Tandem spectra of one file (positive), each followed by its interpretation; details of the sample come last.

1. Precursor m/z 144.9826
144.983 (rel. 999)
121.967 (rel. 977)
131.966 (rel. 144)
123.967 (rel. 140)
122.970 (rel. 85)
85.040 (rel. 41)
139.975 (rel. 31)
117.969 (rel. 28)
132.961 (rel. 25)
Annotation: Reads as inorganic or metal-containing ion. Elutes at 871 s.

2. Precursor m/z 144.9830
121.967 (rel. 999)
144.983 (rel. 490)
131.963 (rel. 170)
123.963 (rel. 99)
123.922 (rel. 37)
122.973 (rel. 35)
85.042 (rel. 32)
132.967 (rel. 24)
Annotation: Reads as inorganic or metal-containing ion. Elutes at 872 s.

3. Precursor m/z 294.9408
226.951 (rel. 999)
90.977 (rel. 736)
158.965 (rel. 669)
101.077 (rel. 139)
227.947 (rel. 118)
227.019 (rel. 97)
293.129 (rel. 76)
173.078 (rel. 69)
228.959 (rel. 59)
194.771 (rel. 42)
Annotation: Probably not a sample metabolite as such: salt cluster ion, C4O4F6Na3+. Elutes at 872 s.

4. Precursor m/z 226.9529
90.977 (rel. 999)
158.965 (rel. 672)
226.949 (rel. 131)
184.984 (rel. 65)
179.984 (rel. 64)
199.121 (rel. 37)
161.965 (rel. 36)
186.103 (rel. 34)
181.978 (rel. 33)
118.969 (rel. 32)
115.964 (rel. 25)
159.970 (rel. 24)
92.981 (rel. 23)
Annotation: Reads as inorganic or metal-containing ion. Elutes at 873 s.

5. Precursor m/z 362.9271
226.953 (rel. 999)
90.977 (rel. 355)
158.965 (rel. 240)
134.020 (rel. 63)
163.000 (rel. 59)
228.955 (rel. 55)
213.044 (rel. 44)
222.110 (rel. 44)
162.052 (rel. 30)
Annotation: Reads as inorganic or metal-containing ion. Elutes at 873 s.

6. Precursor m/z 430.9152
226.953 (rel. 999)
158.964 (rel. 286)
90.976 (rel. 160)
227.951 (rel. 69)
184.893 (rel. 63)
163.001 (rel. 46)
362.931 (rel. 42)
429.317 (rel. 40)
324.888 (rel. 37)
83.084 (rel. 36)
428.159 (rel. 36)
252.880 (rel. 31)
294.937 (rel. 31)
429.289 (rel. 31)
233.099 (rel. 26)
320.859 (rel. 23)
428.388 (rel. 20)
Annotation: Reads as inorganic or metal-containing ion. Elutes at 873 s.

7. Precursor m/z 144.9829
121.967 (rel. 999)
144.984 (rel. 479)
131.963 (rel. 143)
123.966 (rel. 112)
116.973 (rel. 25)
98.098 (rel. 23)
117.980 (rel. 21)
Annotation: Reads as inorganic or metal-containing ion. Elutes at 874 s.

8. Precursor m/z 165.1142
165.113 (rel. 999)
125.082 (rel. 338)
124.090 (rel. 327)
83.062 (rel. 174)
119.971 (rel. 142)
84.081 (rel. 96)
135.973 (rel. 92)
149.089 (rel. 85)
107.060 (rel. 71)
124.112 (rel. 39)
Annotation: Best ion formula, uncertain: C8H13N4+. This scan alone may not settle the call. Elutes at 874 s.

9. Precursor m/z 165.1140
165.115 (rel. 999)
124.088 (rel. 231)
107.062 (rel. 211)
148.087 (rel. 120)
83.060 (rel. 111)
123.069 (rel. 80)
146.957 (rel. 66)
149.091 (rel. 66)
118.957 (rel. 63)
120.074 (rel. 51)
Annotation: Neutral losses: NH3 to 148.087. Low-mass fragments fit 148.087 C8H10N3+, 83.060 C4H7N2+. No formula scored well. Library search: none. Elutes at 875 s.

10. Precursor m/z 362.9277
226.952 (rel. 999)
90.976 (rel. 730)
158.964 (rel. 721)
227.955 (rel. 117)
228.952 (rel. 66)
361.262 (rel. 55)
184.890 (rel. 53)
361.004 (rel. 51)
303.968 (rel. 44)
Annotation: Reads as inorganic or metal-containing ion. Elutes at 875 s.

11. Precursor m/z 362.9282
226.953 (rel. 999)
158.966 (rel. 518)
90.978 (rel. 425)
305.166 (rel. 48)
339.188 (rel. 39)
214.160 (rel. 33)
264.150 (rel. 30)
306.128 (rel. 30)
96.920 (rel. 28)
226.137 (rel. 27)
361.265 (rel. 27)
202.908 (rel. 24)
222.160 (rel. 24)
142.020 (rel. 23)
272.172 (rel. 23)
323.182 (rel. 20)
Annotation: Reads as inorganic or metal-containing ion. Elutes at 876 s.

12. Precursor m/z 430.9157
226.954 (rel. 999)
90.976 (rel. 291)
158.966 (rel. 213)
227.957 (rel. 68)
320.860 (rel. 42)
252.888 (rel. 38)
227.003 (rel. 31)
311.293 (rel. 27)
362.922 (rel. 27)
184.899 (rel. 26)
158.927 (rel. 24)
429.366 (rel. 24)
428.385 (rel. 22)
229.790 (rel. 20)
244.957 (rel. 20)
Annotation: Reads as inorganic or metal-containing ion. Elutes at 876 s.

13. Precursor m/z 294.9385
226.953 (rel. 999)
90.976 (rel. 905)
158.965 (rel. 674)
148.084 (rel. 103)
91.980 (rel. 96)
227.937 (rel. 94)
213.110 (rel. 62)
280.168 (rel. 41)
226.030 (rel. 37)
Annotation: Reads as inorganic or metal-containing ion. Elutes at 879 s.

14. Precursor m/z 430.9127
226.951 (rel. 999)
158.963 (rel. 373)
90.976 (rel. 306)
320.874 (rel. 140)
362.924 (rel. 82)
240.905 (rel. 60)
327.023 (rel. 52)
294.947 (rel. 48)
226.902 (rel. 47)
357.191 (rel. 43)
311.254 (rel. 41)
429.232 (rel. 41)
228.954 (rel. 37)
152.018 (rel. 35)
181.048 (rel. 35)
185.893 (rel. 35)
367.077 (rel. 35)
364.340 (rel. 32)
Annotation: Reads as inorganic or metal-containing ion. Elutes at 879 s.

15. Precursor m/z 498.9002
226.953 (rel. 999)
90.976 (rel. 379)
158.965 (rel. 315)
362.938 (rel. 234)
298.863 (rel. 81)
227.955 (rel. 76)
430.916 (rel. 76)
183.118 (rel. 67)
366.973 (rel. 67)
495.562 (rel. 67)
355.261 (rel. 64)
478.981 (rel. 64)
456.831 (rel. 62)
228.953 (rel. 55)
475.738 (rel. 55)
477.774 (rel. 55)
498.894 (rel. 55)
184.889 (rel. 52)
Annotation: Reads as inorganic or metal-containing ion. Elutes at 880 s.

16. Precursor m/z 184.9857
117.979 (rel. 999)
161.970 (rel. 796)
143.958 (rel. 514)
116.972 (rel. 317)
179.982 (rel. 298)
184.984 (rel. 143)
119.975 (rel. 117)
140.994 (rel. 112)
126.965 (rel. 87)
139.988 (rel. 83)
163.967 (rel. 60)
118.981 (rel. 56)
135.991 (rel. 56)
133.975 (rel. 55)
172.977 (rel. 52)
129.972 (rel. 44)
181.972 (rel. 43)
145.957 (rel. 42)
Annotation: Reads as inorganic or metal-containing ion. Elutes at 881 s.

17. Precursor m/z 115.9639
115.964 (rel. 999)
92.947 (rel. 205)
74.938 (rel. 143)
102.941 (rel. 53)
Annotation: Reads as inorganic or metal-containing ion. Elutes at 881 s.

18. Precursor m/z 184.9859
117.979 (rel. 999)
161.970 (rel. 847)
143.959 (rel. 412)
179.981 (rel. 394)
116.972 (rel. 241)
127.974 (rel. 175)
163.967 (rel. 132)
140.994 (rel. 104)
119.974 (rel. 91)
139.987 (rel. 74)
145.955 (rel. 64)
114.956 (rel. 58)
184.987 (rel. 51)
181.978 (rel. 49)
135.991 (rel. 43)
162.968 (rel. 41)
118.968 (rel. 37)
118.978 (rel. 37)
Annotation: Reads as inorganic or metal-containing ion. Elutes at 882 s.

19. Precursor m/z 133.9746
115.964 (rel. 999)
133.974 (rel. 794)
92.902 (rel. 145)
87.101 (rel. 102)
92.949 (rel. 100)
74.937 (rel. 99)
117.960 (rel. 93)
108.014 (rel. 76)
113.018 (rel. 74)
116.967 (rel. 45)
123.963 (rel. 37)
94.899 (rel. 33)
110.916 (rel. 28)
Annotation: Reads as inorganic or metal-containing ion. Elutes at 882 s.

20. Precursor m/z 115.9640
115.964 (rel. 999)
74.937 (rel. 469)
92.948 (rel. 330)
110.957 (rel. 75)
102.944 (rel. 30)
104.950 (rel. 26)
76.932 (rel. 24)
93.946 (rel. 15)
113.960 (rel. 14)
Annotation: Reads as inorganic or metal-containing ion. Elutes at 883 s.

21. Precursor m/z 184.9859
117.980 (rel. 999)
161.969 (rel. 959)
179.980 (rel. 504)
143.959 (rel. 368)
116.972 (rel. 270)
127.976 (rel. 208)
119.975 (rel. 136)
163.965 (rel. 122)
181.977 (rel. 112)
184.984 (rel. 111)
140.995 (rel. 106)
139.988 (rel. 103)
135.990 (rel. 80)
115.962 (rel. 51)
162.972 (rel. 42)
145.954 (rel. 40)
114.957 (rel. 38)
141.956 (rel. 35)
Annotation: Reads as inorganic or metal-containing ion. Elutes at 884 s.

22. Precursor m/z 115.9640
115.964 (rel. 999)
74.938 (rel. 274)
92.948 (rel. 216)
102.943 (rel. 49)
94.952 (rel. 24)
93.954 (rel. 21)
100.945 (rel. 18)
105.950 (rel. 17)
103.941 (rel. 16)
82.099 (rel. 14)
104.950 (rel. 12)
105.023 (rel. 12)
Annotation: Reads as inorganic or metal-containing ion. Elutes at 884 s.

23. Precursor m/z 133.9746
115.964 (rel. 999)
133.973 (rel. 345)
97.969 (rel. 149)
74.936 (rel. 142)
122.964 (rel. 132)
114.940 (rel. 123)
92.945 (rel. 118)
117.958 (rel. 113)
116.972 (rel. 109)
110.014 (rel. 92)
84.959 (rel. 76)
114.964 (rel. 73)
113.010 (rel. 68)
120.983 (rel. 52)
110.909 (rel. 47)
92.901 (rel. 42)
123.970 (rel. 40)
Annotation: Reads as inorganic or metal-containing ion. Elutes at 884 s.

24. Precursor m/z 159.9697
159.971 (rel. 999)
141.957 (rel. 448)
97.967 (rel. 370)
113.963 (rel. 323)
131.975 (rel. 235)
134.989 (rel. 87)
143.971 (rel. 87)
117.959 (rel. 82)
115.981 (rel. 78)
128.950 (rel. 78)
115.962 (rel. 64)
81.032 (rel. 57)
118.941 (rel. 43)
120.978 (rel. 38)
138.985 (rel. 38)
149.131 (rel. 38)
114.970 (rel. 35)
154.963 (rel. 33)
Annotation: Reads as inorganic or metal-containing ion. Elutes at 885 s.

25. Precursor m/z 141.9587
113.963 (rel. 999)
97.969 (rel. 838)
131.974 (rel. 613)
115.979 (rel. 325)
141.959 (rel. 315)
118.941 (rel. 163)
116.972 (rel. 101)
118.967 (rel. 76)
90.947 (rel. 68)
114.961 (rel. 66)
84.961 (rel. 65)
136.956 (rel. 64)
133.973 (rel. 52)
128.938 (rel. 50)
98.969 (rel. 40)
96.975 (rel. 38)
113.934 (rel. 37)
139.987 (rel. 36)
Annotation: Reads as inorganic or metal-containing ion. Elutes at 885 s.

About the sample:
Organism: Mus musculus
Instrument: maXis
Preparation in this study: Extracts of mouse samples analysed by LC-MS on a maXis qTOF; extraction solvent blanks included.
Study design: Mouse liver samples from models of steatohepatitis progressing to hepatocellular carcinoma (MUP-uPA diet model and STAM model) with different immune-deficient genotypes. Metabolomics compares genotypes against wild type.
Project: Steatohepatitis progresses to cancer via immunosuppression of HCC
